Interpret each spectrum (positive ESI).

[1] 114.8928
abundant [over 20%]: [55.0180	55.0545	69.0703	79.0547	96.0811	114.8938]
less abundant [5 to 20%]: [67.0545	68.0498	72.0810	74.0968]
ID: No annotation. Observed at 39 s. Energy setting: 35.

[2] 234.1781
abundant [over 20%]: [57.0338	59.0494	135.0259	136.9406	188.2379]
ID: Ion formula C12H25O4+; adduct and structure open. The selected precursor is its M+1 isotope peak. The spectrum may be mixed. Observed at 38 s. Energy setting: 35.

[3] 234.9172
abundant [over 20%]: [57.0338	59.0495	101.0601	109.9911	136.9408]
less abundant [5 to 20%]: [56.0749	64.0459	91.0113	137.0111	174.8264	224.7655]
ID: Mass differences fit H3PO4 to 136.9408. The spectrum may be mixed. Observed at 35 s. Energy setting: 35.

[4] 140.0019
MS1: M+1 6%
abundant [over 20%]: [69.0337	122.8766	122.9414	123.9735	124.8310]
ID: Reads as inorganic or metal-containing ion. Observed at 36 s. Energy setting: 35.

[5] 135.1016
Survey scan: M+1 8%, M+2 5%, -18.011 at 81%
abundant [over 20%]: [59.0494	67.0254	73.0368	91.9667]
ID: Likely formula C6H14O3 ([M+H]+, ion C6H15O3+). Much of the strong signal is not assigned to this ion. Observed at 35 s. Energy setting: 35.

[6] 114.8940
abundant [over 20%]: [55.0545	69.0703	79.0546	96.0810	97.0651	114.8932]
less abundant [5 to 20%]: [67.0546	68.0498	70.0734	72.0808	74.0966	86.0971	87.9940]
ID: Unassigned. Observed at 37 s. Energy setting: 35.

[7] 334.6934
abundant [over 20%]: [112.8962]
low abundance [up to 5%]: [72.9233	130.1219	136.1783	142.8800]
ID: Reads as inorganic or metal-containing ion. Observed at 35 s. Energy setting: 35.

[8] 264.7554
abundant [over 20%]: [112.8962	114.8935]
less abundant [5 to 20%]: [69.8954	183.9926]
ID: Reads as inorganic or metal-containing ion. Observed at 37 s. Energy setting: 35.

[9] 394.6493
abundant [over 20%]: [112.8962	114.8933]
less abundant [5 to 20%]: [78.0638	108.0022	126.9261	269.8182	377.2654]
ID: Reads as inorganic or metal-containing ion. This scan alone may not settle the call. Observed at 37 s. Energy setting: 35.

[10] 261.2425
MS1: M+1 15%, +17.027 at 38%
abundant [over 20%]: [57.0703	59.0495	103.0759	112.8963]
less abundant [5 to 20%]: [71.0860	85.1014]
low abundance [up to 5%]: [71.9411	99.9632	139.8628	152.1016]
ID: Likely formula C15H32O3 ([M+H]+, ion C15H33O3+). Observed at 39 s. Energy setting: 35.
Peaks: 103.0759 C5H11O2+; 85.1014 C6H13+; 71.0860 C5H11+; 59.0495 C3H7O+; 57.0703 C4H9+
Chance of each structure for C15H32O3 [M+H]+: 1-[2-(2-methoxyethoxy)ethoxy]decane, CCCCCCCCCCOCCOCCOC (0.45); something else (0.55)

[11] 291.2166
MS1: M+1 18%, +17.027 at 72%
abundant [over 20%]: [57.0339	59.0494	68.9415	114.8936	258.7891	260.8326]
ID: Ion formula probably C15H31O5+. Much of the strong signal is not assigned to this ion. Observed at 37 s. Energy setting: 35.

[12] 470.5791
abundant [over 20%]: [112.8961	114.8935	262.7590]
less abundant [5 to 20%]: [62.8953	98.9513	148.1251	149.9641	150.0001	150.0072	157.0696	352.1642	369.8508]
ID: Reads as inorganic or metal-containing ion. Observed at 36 s. Energy setting: 35.

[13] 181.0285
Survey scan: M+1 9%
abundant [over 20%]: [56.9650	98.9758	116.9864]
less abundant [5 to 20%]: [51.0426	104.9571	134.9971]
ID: Reads as inorganic or metal-containing ion. Observed at 36 s. Energy setting: 35.

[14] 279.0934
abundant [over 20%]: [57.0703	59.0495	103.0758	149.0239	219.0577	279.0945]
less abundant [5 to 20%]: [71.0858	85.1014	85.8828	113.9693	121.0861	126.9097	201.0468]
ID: Ion formula probably C18H16OP+. The spectrum may be mixed. Observed at 35 s. Energy setting: 35.

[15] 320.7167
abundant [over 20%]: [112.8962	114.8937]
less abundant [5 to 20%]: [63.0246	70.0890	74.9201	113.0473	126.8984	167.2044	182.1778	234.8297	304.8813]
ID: Reads as inorganic or metal-containing ion. This scan alone may not settle the call. Observed at 36 s. Energy setting: 35.

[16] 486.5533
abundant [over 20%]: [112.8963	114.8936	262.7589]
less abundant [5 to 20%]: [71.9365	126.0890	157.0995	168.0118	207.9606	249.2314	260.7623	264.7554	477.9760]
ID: Reads as inorganic or metal-containing ion. Observed at 38 s. Energy setting: 35.

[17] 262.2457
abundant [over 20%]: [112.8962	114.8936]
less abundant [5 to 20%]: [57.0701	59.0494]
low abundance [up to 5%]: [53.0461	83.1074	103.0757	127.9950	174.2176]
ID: Ion formula C15H33O3+; adduct and structure open. The selected precursor is its M+1 isotope peak. The spectrum may be mixed. Observed at 36 s. Energy setting: 35.

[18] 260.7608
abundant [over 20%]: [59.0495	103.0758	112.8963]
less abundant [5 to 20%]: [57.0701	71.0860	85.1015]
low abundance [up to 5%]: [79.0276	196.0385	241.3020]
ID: No confident match or formula. The spectrum may be mixed. Observed at 35 s. Energy setting: 35.

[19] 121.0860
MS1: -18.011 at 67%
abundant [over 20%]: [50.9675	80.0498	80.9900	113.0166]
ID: Ion formula probably C5H13O3+. Much of the strong signal is not assigned to this ion. Observed at 36 s. Energy setting: 35.

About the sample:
Sample origin: Vibrio cholerae
Mass spectrometer: Thermo Fusion Orbitrap
Run details: method: hilic pos; material: bacterial cells; strain: N16961 background; factor: mutanat; sample source: Bacterial origin
Project: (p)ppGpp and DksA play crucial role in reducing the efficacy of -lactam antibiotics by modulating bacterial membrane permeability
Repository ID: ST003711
